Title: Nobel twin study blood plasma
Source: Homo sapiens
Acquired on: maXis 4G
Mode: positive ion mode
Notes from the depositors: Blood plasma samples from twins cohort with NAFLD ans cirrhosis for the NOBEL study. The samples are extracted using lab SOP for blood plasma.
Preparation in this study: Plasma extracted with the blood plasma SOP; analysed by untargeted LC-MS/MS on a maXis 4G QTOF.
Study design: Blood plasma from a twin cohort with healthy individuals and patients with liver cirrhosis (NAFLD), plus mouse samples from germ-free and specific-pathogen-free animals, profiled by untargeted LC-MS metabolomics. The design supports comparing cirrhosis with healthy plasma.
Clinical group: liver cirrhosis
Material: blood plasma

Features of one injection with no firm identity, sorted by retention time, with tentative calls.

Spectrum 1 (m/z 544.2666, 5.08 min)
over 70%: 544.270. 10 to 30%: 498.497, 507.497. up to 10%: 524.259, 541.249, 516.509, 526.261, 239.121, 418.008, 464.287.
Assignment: Neutral losses: HF to 524.259.

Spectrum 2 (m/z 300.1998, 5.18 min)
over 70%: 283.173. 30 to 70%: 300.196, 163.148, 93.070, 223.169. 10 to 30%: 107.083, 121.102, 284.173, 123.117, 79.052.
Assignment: Neutral losses: NH3 to 283.173. Fragments with one fitting formula: 163.148 C12H19+, 123.117 C9H15+.

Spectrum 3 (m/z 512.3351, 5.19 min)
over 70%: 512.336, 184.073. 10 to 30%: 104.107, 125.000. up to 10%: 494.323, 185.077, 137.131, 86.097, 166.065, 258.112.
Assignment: Tentatively the lipid LPC 16:0;O (C24H50NO8P, [M+H]+). Confidence 0.79.
Fragment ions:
512.336 precursor
494.323 C24H49NO7P+ (loss of H2O)
184.073 C5H15NO4P+
137.131 C10H17+
125.000 C2H6O4P+
104.107 C5H14NO+
86.097 C5H12N+

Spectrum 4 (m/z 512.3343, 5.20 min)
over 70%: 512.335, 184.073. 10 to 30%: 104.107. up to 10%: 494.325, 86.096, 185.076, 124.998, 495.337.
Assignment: Tentatively the lipid LPC 16:0;O (C24H50NO8P, [M+H]+). This scan alone may not settle the call. Confidence 0.78.
Fragment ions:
512.335 precursor
184.073 C5H15NO4P+
104.107 C5H14NO+
86.096 C5H12N+

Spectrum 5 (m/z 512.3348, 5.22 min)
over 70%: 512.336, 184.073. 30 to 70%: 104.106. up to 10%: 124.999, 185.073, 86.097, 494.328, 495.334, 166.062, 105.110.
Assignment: Tentatively the lipid LPC 16:0;O (C24H50NO8P, [M+H]+). Confidence 0.95.
Fragment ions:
512.336 precursor
184.073 C5H15NO4P+
124.999 C2H6O4P+
104.106 C5H14NO+
86.097 C5H12N+

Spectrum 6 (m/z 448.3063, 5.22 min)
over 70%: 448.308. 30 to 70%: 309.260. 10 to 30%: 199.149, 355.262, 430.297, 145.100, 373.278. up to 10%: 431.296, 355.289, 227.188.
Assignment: Fragments with one fitting formula: 145.100 C11H13+.

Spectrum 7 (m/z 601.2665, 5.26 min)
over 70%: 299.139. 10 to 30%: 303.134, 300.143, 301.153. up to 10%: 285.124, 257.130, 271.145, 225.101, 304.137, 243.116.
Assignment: Composition C33H37N4O7+; not identified further.

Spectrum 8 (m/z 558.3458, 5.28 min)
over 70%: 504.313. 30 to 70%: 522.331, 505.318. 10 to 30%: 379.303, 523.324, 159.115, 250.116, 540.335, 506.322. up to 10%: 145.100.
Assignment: Tentatively CC(CCCC(C)C1CCC2C3C(O)CC4CC(O)CCC4(C)C3CC(O)C12C)C(=O)NCCS(=O)(=O)O or a related isomer (C29H51NO7S, [M+H]+). Likely class: Steroids and steroid derivatives. Confidence 0.51.
Ranked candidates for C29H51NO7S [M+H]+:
CC(CCCC(C)C1CCC2C3C(O)CC4CC(O)CCC4(C)C3CC(O)C12C)C(=O)NCCS(=O)(=O)O (0.41)
CC(CCCC(C)C1CCC2C3C(O)CC4CC(O)CC(O)C4(C)C3CCC12C)C(=O)NCCS(=O)(=O)O (0.06)
not listed (0.53)
Fragment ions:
540.335 C29H50NO6S+ (loss of H2O)
504.313 C29H46NO4S+ (loss of 3 H2O)
379.303 C20H43O6+ (loss of C9H9NOS)
145.100 C11H13+

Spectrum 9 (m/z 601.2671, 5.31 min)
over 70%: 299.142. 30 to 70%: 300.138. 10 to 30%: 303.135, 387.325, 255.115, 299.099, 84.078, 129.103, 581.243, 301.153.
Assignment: Best ion formula, uncertain: C33H37N4O7+. This scan alone may not settle the call. Confidence 0.78.
Fragment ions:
303.135 C19H17N3O+•
300.138 C21H18NO+
299.142 C22H19O+
299.099 C13H17NO7+•
255.115 C20H15+

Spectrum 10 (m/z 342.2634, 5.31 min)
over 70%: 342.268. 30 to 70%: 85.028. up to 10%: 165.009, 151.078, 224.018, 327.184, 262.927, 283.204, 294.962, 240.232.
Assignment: Fragments with one fitting formula: 85.028 C4H5O2+.

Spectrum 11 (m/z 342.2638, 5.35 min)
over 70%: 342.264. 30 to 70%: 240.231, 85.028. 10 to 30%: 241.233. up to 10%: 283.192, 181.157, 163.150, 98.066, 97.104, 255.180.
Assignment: Composition C19H36NO4+; not identified further. This scan alone may not settle the call. Confidence 0.97.
Fragment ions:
342.264 precursor
240.231 C15H30NO+ (loss of C4H6O3)
85.028 C4H5O2+

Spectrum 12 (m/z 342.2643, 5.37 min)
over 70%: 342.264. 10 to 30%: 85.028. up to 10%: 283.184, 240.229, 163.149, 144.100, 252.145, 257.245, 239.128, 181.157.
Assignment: Composition C19H36NO4+; not identified further. This scan alone may not settle the call. Confidence 0.96.
Fragment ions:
342.264 precursor
163.149 C12H19+ (loss of C7H17NO4)
85.028 C4H5O2+

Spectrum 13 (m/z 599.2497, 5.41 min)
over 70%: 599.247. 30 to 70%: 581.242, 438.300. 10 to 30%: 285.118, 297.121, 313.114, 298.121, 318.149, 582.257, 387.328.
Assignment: Best ion formula, uncertain: C33H35N4O7+. This scan alone may not settle the call.

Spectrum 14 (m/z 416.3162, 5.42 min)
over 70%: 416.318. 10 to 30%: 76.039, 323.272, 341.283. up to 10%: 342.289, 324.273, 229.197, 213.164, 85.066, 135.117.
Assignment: Neutral losses: C2H5NO2 to 341.283. Ranked ion formulas (unconfirmed): C26H42NO3+, score 0.57. Under C26H42NO3+: peaks explained: 341.283 C24H37O+, 323.272 C24H35+, 135.117 C10H15+, 76.039 C2H6NO2+.

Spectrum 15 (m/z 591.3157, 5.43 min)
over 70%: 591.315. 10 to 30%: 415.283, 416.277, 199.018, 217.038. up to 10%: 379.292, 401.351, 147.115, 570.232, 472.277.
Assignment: Composition C30H48NaO10+; not identified further. This scan alone may not settle the call.

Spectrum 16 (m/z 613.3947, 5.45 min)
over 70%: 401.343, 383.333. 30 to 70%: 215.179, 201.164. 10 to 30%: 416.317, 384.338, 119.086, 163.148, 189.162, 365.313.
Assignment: Composition C33H57O10+; not identified further. This scan alone may not settle the call.

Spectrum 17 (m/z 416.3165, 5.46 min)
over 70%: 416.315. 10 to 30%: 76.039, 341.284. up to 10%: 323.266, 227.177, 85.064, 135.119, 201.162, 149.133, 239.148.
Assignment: Composition C26H42NO3+; not identified further.

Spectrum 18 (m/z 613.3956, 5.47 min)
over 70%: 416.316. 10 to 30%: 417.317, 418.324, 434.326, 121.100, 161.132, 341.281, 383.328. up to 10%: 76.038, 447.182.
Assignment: Best ion formula, uncertain: C33H57O10+. This scan alone may not settle the call.

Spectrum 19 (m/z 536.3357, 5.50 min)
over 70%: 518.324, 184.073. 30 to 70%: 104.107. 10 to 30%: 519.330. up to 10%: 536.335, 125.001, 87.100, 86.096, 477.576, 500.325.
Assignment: Likely formula C26H50NO8P ([M+H]+, ion C26H51NO8P+). Confidence 0.78.
Fragment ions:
518.324 C26H49NO7P+ (loss of H2O)
184.073 C5H15NO4P+
104.107 C5H14NO+
86.096 C5H12N+

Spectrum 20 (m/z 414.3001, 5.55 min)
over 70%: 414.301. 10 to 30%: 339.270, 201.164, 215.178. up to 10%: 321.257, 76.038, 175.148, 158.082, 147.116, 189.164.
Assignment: Composition C26H40NO3+; not identified further. Confidence 1.00.
Fragment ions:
414.301 precursor
321.257 C24H33+ (loss of C2H7NO3)
215.178 C16H23+ (loss of C10H17NO3)
189.164 C14H21+
175.148 C13H19+
158.082 C7H12NO3+
147.116 C11H15+
76.038 C2H6NO2+

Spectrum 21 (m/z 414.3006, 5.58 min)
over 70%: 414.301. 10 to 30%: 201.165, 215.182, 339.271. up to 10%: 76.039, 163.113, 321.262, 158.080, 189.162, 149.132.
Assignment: Composition C26H40NO3+; not identified further.

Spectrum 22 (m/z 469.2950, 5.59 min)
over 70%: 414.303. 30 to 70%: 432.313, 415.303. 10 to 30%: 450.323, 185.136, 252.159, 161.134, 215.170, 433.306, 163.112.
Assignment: Best ion formula, uncertain: C29H41O5+. Some main peaks are unassigned, so the spectrum may be mixed.

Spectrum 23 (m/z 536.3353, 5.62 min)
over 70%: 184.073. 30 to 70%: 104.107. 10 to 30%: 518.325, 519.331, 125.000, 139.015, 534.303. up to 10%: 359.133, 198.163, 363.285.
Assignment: Likely formula C26H50NO8P ([M+H]+, ion C26H51NO8P+). Confidence 0.75.
Fragment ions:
184.073 C5H15NO4P+
139.015 C3H8O4P+
125.000 C2H6O4P+
104.107 C5H14NO+

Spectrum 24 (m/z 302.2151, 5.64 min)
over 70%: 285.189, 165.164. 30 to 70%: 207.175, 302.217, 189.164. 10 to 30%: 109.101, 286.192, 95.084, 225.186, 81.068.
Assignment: Composition C16H32NO2S+; not identified further. Confidence 0.97.
Fragment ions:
302.217 precursor
207.175 C14H23O+ (loss of C2H9NOS)
189.164 C14H21+ (loss of C2H11NO2S)
165.164 C12H21+ (loss of C4H11NO2S)
109.101 C8H13+ (loss of C8H19NO2S)

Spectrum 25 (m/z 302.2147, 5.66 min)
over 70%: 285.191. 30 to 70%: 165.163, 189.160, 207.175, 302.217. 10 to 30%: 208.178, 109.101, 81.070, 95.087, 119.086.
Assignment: Best ion formula, uncertain: C16H32NO2S+. This scan alone may not settle the call.

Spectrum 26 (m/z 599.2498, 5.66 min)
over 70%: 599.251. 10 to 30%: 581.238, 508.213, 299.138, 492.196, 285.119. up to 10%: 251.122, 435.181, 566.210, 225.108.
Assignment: Best ion formula, uncertain: C33H35N4O7+. Confidence 0.77.
Fragment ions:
599.251 precursor
581.238 C33H33N4O6+ (loss of H2O)
435.181 C27H23N4O2+ (loss of C6H12O5)
299.138 C17H19N2O3+
285.119 C11H17N4O5+
251.122 C9H19N2O6+
225.108 C7H17N2O6+

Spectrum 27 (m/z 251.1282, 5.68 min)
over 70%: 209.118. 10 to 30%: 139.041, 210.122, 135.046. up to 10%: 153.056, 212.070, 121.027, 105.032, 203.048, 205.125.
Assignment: Composition C14H19O4+; not identified further. This scan alone may not settle the call.

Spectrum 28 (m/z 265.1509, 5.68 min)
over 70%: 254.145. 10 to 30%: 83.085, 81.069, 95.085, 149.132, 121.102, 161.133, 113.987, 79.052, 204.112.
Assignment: Fragments with one fitting formula: 95.085 C7H11+, 83.085 C6H11+.

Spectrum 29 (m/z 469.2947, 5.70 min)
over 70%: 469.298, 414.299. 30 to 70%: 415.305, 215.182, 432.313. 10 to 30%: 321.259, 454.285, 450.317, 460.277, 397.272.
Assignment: No annotation.

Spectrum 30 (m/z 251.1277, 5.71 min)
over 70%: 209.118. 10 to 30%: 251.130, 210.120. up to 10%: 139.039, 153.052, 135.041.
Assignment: Likely formula C14H18O4 ([M+H]+, ion C14H19O4+). This scan alone may not settle the call. Confidence 0.90.
Fragment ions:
209.118 C12H17O3+ (loss of C2H2O)
139.039 C7H7O3+ (loss of C7H12O)

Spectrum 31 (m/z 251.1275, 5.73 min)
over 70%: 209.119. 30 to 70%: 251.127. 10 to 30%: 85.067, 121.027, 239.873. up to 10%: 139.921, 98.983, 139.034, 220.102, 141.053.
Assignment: Composition C14H19O4+; not identified further. This scan alone may not settle the call.

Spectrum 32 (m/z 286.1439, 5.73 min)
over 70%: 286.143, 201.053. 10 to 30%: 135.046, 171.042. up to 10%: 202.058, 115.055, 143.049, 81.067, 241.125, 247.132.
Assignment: Composition C17H20NO3+; not identified further. This scan alone may not settle the call. Confidence 0.98.
Fragment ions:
286.143 precursor
247.132 C15H19O3+ (loss of C2HN)
201.053 C12H9O3+ (loss of C5H11N)
143.049 C10H7O+ (loss of C7H13NO2)
115.055 C9H7+ (loss of C8H13NO3)

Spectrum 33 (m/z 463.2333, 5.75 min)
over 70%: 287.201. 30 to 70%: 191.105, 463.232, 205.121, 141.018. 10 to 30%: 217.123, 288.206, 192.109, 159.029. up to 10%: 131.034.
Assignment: Best ion formula, uncertain: C25H35O8+. This scan alone may not settle the call.

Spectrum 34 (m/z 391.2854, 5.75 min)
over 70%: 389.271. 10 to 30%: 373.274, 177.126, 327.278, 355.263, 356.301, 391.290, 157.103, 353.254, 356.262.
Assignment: Composition C24H39O4+; not identified further. This scan alone may not settle the call.
